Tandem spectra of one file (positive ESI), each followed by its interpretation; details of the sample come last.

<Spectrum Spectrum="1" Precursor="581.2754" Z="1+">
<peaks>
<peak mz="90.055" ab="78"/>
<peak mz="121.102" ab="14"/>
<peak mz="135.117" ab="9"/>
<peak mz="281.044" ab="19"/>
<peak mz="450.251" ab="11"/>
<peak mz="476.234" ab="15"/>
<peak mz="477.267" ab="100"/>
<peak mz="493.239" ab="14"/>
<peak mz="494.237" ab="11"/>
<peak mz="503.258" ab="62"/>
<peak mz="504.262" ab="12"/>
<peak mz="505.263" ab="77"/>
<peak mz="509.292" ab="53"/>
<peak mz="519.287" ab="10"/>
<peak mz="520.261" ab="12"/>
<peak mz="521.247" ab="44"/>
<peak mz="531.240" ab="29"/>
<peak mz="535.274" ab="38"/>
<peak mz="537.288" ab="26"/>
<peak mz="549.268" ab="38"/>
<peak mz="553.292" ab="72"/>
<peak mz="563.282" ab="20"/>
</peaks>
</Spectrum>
Likely formula C34H36N4O5 ([M+H]+, ion C34H37N4O5+). Class: Tetrapyrroles and derivatives. A better scan would help confirm this. (p = 0.77). Retention time: 1277 s.
Structure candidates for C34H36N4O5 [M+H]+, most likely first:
- 0.25 C=CC1=C(C)C2=CC3=NC(C4C(=O)OC(=O)c5c4[nH]c(c5C)C=c4[nH]c(c(C)c4CC)=CC1=N2)C(CCC(=O)OC)C3C
- 0.07 C=Cc1c2[nH]c(c1C)C=c1[nH]c(c(C)c1C=C)=Cc1[nH]c(c(CCC(=O)O)c1C)C=C1NC(=C2)C(C)(O)C12CCC(=O)O2
- 0.04 C=Cc1c(C)c2cc3nc(c(CC(=O)O)c4nc(cc5[nH]c(cc1[nH]2)c(C)c5CC)C(C)=C4C(=O)O)C(CCC=O)C3C
- 0.04 C=Cc1c2[nH]c(c1C)C=C1NC(=C3c4[nH]c(c(C)c4C(=O)C3C(=O)O)C=c3[nH]c(c(C)c3CC)=C2)C(CCC(=O)O)C1C
- 0.60 other
Fragment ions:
- m/z 90.055 C3H8NO2+
- m/z 121.102 C9H13+
- m/z 135.117 C10H15+
- m/z 281.044 C16H9O5+
- m/z 476.234 C31H30N3O2+
- m/z 503.258 C33H33N3O2+•
- m/z 509.292 C32H37N4O2+ (C2O3 lost)
- m/z 520.261 C33H34N3O3+ (CH3NO2 lost)
- m/z 531.240 C33H31N4O3+ (CH6O2 lost)

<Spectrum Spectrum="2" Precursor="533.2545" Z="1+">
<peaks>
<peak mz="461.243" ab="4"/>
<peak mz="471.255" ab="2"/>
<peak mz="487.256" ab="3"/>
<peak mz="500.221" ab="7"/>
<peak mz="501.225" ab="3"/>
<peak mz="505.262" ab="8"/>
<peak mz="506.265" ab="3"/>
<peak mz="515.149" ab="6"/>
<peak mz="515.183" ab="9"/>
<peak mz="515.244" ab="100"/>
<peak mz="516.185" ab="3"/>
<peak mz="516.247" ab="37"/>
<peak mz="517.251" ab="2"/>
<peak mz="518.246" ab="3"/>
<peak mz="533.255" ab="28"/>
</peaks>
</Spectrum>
Tentative composition C33H33N4O3+. (p = 0.60). Retention time: 1279 s.
Fragment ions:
- m/z 515.244 C33H31N4O2+ (H2O lost)
- m/z 533.255 C33H33N4O3+ (precursor)

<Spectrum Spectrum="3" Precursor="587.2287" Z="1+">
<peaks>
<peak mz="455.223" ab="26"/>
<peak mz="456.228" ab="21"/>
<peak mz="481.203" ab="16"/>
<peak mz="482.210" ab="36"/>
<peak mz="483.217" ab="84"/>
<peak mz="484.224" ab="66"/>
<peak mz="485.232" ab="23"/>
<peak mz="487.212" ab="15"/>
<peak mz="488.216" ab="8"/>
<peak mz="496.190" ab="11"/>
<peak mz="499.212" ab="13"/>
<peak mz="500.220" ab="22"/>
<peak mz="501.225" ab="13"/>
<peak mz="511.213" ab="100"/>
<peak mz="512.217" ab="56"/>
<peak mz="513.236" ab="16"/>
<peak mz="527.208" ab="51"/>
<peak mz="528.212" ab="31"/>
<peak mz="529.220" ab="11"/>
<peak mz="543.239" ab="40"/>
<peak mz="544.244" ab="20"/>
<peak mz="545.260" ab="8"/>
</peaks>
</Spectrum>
Tentative composition C35H31N4O5+. A better scan would help confirm this. (p = 0.73). Retention time: 1281 s.
Structure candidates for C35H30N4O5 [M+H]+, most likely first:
- 0.27 C=CC1=C(C)c2cc3[nH]c(c(C=CC(=O)O)c3C)c3c4nc(cc5[nH]c(cc1n2)c(C)c5C=C)C(C)=C4C(=O)C3C(=O)OC
- 0.73 other
Fragment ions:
- m/z 485.232 C32H29N4O+
- m/z 487.212 C31H27N4O2+
- m/z 499.212 C32H27N4O2+ (C3H4O3 lost)
- m/z 511.213 C33H27N4O2+ (C2H4O3 lost)
- m/z 527.208 C33H27N4O3+ (C2H4O2 lost)
- m/z 543.239 C34H31N4O3+ (CO2 lost)

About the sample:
Source given for the study: environmental samples
MS platform: Q Exactive
Preparation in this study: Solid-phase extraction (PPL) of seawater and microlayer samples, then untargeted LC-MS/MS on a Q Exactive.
Material: total organic matter
Extract: solid-phase extraction (PPL)
Setting: seaspray mesocosm
Title: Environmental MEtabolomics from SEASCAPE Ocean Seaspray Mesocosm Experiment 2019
